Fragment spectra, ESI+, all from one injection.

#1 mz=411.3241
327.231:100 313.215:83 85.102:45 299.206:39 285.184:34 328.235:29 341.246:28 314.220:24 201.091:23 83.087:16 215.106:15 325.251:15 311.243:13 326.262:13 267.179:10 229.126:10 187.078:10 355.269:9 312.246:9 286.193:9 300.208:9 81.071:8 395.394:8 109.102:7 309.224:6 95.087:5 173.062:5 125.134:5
Fragments with one fitting formula: 85.102 C6H13+. Ranked ion formulas (unconfirmed): C28H43O2+ (score 0.37, explains 62%). It comes off at 387 s.

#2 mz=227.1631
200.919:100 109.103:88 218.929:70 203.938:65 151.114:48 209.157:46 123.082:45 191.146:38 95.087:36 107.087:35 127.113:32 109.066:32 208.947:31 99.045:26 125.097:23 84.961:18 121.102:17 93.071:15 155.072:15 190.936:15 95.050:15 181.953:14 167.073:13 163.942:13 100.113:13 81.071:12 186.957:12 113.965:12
Ion C13H23O3+, likely [M+H]+ of C13H22O3; structure open. Much of the strong signal is not assigned to this ion. It comes off at 511 s.

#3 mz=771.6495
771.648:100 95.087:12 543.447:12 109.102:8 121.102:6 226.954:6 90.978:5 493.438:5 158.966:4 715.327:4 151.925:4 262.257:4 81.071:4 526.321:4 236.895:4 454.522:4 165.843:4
Ion formula probably C47H88NaO6+. This scan alone may not settle the call. It comes off at 452 s.

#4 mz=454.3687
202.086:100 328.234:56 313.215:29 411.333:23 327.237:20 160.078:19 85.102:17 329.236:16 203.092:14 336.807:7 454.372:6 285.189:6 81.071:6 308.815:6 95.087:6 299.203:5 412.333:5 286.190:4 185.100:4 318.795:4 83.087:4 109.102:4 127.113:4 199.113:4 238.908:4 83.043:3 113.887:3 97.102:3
Ion formula probably C30H48NO2+. It comes off at 393 s.

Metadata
Listed for the study as a whole: Homo sapiens, environmental samples
MS platform: Orbitrap (Q-Exactive)
Study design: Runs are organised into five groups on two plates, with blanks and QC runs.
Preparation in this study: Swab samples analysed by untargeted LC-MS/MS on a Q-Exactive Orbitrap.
Sample: material: swab
